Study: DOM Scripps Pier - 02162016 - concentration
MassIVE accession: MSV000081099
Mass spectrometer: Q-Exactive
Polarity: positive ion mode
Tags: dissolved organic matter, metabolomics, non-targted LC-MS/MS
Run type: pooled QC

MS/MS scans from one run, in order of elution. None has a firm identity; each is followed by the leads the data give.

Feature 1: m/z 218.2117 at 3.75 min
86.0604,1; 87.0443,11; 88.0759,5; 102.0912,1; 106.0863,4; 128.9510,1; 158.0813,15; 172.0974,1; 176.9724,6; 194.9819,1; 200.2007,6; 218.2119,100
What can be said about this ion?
Composition C12H28NO2+; not identified further.
Peak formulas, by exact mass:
  218.2119: C12H28NO2+ (precursor)
  200.2007: C12H26NO+
  87.0443: C4H7O2+

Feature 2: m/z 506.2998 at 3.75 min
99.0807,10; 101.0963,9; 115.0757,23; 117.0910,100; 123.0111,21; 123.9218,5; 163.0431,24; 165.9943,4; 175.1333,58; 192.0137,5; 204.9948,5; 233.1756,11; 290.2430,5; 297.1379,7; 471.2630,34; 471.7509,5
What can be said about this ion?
Losses from the precursor: H2O + NH3 to 471.2630.

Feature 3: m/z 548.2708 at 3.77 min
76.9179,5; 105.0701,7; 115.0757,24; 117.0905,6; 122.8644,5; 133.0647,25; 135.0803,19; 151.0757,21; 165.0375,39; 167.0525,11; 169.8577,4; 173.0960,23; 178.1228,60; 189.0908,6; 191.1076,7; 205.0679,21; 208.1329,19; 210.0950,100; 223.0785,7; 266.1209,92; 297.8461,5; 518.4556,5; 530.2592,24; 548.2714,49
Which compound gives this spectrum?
Losses from the precursor: H2O to 530.2592. Tentative formulas, best first: C26H46NO7S2+, score 0.14.

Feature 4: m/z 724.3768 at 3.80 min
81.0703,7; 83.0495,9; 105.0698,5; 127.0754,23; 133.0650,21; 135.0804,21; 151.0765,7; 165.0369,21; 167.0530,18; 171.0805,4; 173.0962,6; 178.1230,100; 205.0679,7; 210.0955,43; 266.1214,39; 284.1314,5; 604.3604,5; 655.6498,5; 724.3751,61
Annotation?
Not annotated.

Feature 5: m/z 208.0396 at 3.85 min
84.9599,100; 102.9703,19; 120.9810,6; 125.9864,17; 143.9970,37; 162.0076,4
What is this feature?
Reads as calcium adduct ion (CaC7H10N3O2+).

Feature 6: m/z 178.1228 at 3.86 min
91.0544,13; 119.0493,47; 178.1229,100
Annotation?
Composition C11H16NO+; not identified further.
Peak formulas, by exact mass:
  178.1229: C11H16NO+ (precursor)
  119.0493: C8H7O+
  91.0544: C7H7+

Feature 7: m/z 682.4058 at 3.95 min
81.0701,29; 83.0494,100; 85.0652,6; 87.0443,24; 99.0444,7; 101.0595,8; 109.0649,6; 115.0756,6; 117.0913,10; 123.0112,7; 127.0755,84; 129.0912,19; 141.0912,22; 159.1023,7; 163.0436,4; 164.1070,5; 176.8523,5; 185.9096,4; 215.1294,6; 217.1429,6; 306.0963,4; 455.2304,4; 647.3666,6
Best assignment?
Tentative formulas, best first: C38H56N3O8+, score 0.10.

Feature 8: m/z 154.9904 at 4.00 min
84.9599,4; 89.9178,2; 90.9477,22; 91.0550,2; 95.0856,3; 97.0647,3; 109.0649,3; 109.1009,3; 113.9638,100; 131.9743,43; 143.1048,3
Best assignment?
Reads as iron adduct ion (FeC4H7N2O+).

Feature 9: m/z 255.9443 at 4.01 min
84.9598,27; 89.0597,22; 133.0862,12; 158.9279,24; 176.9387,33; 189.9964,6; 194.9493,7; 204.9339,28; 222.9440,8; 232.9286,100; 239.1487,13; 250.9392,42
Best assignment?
Reads as inorganic or metal-containing ion.

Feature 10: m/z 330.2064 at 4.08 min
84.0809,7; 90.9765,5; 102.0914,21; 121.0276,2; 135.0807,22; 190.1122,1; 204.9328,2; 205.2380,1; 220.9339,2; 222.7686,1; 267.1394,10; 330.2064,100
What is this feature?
Tentatively CN(C)CC(O)COc1ccc(C(C)(C)c2ccc(O)cc2)cc1 or a related isomer (C20H27NO3, [M+H]+).
Chance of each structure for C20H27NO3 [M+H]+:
  0.35 CN(C)CC(O)COc1ccc(C(C)(C)c2ccc(O)cc2)cc1
  0.07 CCNCC(O)COc1ccc(C(C)(C)c2ccc(O)cc2)cc1 (in silico)
  0.58 something else
Peak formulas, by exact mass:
  330.2064: C20H28NO3+ (precursor)
  267.1394: C18H19O2+
  135.0807: C9H11O+
  121.0276: C7H5O2+
  102.0914: C5H12NO+
  84.0809: C5H10N+

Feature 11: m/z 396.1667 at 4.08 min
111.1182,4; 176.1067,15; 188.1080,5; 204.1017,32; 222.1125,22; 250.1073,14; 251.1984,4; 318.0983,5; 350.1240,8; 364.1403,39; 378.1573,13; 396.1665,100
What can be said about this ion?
Losses from the precursor: H2O to 378.1573, CH4O to 364.1403. Tentative formulas, best first: C19H26NO8+, score 0.45.

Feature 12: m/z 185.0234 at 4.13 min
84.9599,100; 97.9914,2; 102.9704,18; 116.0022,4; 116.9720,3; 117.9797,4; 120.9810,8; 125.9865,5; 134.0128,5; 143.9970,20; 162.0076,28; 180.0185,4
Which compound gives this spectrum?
Reads as calcium adduct ion (CaC5H9N2O3+).

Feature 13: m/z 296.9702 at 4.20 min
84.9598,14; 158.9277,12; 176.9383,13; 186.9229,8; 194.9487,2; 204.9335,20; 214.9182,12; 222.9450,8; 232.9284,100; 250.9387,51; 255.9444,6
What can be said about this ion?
Reads as inorganic or metal-containing ion.

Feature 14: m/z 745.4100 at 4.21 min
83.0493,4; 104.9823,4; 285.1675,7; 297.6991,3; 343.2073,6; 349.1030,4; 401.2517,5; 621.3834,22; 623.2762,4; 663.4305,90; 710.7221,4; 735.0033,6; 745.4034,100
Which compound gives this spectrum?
Tentative formulas, best first: C32H67NaO15P+, score 0.29.

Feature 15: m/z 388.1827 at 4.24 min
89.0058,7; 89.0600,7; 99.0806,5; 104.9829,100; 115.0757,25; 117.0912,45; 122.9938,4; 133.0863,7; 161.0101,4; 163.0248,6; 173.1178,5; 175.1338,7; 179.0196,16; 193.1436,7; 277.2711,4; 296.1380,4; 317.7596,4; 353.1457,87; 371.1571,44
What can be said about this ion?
Ion C15H34NO6S2+, likely [M+NH4]+ of C15H30O6S2; structure open.
Peak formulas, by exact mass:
  371.1571: C15H31O6S2+
  353.1457: C15H29O5S2+
  193.1436: C9H21O4+
  179.0196: C6H11O2S2+
  175.1338: C9H19O3+
  173.1178: C9H17O3+
  133.0863: C6H13O3+
  117.0912: C6H13O2+
  115.0757: C6H11O2+
  99.0806: C6H11O+
  89.0600: C4H9O2+
  89.0058: C3H5OS+
